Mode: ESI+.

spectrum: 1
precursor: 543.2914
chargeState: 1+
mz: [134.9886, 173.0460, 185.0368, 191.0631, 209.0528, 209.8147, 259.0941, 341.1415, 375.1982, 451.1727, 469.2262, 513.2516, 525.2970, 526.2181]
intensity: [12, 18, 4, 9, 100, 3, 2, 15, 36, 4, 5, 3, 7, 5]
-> Tentative composition C31H43O8+. This scan alone may not settle the call. Some main peaks are unassigned, so the spectrum may be mixed. It comes off at 662 s.

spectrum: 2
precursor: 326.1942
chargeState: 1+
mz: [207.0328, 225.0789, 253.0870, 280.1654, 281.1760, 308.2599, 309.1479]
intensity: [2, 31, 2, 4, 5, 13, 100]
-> The ion is C17H28NO5+. This scan alone may not settle the call. Some main peaks are unassigned, so the spectrum may be mixed. It comes off at 597 s.

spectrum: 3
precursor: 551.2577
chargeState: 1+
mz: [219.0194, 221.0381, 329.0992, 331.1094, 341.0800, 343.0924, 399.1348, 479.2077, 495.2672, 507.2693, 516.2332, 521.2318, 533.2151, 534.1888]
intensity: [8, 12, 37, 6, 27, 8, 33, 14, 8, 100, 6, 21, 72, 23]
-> Tentative composition C30H40NaO8+. It comes off at 676 s.

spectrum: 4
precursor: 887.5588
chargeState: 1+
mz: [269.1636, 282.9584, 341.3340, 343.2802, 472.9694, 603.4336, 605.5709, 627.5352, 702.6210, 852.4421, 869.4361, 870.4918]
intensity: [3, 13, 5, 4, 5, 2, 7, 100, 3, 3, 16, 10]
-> Tentative composition C47H84O13P+. It comes off at 630 s.

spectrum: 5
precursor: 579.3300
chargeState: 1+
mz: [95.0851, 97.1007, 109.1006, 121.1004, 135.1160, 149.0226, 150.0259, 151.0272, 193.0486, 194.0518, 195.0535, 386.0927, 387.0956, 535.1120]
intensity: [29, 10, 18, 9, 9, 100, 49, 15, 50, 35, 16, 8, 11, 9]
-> Fragments with one fitting formula: 135.1160 C10H15+, 121.1004 C9H13+, 109.1006 C8H13+, 97.1007 C7H13+, 95.0851 C7H11+. No confident formula. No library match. It comes off at 655 s.

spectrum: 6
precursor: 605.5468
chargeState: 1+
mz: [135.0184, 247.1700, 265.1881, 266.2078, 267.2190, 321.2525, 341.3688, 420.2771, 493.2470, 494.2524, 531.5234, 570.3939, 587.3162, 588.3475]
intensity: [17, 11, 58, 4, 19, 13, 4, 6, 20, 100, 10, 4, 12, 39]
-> The ion is C39H73O4+. This scan alone may not settle the call. Some main peaks are unassigned, so the spectrum may be mixed. It comes off at 667 s.

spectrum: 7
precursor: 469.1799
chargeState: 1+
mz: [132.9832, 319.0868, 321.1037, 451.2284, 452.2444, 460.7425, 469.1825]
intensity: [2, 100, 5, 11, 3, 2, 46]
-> Tentative composition C24H30NaO8+. This scan alone may not settle the call. Some main peaks are unassigned, so the spectrum may be mixed. It comes off at 612 s.

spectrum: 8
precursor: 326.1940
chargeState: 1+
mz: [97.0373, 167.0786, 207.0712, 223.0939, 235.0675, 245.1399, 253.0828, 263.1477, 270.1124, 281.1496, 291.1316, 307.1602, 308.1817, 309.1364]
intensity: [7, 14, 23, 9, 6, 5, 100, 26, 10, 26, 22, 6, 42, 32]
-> Tentative composition C17H28NO5+. Some main peaks are unassigned, so the spectrum may be mixed. It comes off at 683 s.

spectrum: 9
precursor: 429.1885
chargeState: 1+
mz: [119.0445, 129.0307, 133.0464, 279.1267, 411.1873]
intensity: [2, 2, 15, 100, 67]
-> The ion is C24H29O7+. This scan alone may not settle the call. Some main peaks are unassigned, so the spectrum may be mixed. It comes off at 575 s.

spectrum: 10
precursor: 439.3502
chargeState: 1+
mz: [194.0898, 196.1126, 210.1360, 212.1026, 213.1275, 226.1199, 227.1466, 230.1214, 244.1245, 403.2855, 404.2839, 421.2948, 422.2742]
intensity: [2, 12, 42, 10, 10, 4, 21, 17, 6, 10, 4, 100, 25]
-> Tentative composition C25H47N2O4+. This scan alone may not settle the call. Some main peaks are unassigned, so the spectrum may be mixed. It comes off at 571 s.

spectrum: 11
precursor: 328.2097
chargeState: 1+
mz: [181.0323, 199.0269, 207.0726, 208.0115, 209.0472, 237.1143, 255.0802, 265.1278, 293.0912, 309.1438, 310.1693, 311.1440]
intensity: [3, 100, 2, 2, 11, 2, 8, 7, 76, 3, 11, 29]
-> The ion is C17H30NO5+. This scan alone may not settle the call. Some main peaks are unassigned, so the spectrum may be mixed. It comes off at 610 s.

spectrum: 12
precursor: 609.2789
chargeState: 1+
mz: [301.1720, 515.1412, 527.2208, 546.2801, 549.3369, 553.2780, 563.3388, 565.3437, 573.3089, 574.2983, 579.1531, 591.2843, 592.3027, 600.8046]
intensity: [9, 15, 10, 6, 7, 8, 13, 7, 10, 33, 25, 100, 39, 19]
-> Tentative composition C36H42NaO7+. Another ion of the same compound would help confirm this. It comes off at 677 s.

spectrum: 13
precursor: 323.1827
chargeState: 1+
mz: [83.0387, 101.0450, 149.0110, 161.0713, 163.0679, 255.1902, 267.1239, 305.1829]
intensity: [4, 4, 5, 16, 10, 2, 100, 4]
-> Tentative composition C18H27O5+. This scan alone may not settle the call. It comes off at 642 s.

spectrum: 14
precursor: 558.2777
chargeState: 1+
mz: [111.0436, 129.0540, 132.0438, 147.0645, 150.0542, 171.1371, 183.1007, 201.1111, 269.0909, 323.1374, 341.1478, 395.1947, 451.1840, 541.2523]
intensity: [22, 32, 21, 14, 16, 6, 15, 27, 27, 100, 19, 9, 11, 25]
ann: ["C6H7O2+", "C6H9O3+", "C8H6NO+", "C6H11O4+", "C8H8NO2+", "C10H19O2+", "C10H15O3+", "C10H17O4+", "C15H13N2O3+", "C19H19N2O3+", "C19H21N2O4+", "C23H27N2O4+ (loss of C6H13NO4)", null, "C29H37N2O8+ (loss of NH3)"]
-> Ion C29H40N3O8+, likely [M+NH4]+ of C29H36N2O8; structure open. Confidence 0.80. It comes off at 592 s.

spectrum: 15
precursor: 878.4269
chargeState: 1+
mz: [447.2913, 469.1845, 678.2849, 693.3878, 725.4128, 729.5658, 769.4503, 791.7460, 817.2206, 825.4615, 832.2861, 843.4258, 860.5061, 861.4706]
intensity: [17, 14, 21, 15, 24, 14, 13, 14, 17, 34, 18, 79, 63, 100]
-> Tentative composition C48H64NO14+. Another ion of the same compound would help confirm this. It comes off at 604 s.

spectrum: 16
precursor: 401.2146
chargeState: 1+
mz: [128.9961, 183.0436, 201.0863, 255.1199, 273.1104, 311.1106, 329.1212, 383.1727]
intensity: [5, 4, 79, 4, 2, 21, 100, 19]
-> The ion is C20H33O8+. This scan alone may not settle the call. Some main peaks are unassigned, so the spectrum may be mixed. It comes off at 570 s.

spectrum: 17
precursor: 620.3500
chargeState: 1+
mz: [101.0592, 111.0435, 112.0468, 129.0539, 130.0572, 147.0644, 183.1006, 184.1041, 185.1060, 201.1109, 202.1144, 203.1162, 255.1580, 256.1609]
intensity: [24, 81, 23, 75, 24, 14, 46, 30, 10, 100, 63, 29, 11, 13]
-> Tentatively (AA-BD)3 cyclic, O=C1CCCCC(=O)OCCCCOC(=O)CCCCC(=O)OCCCCOC(=O)CCCCC(=O)OCCCCO1 or a related isomer (C30H48O12, [M+NH4]+). What was isolated is the M+2 isotope of that ion. Confidence 0.55. It comes off at 637 s.

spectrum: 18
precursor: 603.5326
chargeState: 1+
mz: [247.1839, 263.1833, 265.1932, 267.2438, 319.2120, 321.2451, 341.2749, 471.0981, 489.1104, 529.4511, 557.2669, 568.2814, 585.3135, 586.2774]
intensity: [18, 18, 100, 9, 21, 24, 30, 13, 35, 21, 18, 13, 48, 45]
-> Tentative composition C39H71O4+. This scan alone may not settle the call. It comes off at 624 s.

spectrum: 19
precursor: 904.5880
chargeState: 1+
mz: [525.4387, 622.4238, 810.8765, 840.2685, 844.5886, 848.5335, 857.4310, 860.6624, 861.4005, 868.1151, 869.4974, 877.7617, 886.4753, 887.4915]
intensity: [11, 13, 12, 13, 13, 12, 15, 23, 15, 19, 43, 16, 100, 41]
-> Tentative composition C47H87NO13P+. This scan alone may not settle the call. Some main peaks are unassigned, so the spectrum may be mixed. It comes off at 621 s.

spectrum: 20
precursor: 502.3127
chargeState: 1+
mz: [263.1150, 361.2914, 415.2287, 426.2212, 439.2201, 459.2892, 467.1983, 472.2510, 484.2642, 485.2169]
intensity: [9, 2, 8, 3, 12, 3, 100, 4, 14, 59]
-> The ion is C29H44NO6+. This scan alone may not settle the call. Some main peaks are unassigned, so the spectrum may be mixed. It comes off at 601 s.

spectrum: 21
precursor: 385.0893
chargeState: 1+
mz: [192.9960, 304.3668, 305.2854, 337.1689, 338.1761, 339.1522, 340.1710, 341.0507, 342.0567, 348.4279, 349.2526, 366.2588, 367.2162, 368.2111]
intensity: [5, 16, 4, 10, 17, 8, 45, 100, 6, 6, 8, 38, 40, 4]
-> Tentative composition C20H17O8+. This scan alone may not settle the call. It comes off at 609 s.

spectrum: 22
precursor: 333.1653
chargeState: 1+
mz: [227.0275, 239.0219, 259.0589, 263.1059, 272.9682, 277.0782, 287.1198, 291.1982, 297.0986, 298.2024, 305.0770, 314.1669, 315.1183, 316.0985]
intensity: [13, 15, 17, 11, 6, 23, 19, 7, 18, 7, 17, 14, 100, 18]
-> Tentative composition C17H26NaO5+. This scan alone may not settle the call. Some main peaks are unassigned, so the spectrum may be mixed. It comes off at 572 s.

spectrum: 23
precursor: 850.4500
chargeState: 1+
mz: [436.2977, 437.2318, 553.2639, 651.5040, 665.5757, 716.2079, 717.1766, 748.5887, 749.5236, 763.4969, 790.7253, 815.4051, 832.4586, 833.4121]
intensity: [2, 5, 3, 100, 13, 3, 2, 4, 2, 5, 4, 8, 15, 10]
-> Tentative composition C42H69NNaO15+. This scan alone may not settle the call. It comes off at 653 s.

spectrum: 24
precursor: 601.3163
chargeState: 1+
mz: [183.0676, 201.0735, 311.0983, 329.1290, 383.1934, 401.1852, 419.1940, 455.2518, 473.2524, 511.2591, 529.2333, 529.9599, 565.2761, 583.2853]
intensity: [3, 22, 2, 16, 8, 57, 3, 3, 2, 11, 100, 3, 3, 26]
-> Tentative composition C30H49O12+. This scan alone may not settle the call. Some main peaks are unassigned, so the spectrum may be mixed. It comes off at 635 s.

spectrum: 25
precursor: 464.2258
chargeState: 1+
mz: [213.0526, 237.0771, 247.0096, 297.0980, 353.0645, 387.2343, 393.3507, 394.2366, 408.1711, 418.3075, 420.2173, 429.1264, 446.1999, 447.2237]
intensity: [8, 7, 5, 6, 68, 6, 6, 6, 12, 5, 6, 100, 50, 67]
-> Tentative composition C24H34NO8+. Another ion of the same compound would help confirm this. Some main peaks are unassigned, so the spectrum may be mixed. It comes off at 619 s.

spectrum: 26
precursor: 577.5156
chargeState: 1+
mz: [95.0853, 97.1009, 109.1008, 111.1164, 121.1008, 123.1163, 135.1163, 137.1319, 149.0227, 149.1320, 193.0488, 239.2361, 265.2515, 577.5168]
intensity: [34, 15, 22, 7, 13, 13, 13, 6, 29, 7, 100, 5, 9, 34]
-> The ion is C37H69O4+. It comes off at 617 s.

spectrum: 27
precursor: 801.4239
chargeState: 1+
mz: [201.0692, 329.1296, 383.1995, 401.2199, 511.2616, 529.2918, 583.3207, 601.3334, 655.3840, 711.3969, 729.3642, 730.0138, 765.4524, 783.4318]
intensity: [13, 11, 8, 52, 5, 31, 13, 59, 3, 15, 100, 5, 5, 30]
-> Tentative composition C40H65O16+. This scan alone may not settle the call. It comes off at 689 s.

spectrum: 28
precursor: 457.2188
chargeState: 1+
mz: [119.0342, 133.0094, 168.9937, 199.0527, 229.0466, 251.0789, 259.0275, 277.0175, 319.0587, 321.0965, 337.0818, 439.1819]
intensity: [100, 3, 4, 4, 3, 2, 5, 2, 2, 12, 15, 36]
ann: ["C4H7O4+", null, null, null, null, null, null, null, null, "C16H17O7+ (loss of C10H16)", null, null]
-> Tentative composition C26H33O7+. Another ion of the same compound would help confirm this. Confidence 0.53. It comes off at 686 s.

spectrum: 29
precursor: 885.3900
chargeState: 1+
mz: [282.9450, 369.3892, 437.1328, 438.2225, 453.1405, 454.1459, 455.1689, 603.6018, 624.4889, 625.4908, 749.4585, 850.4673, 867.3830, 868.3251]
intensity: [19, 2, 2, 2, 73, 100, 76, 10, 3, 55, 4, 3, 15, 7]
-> Tentative composition C48H60NaO14+. What was isolated is the M+2 isotope of that ion. Confidence 0.51. It comes off at 606 s.

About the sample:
Species: Homo sapiens
MS platform: LTQ Orbitrap Velos
Preparation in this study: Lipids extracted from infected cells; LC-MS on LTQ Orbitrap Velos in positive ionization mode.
Sample metadata: method: lipidomics, positive ionization, LTQ Orbitrap Velos; treatment: icSARS-CoV infection; time: 0 h post-infection; material: cells; strain: 2B4; dose: MOI 5
Study: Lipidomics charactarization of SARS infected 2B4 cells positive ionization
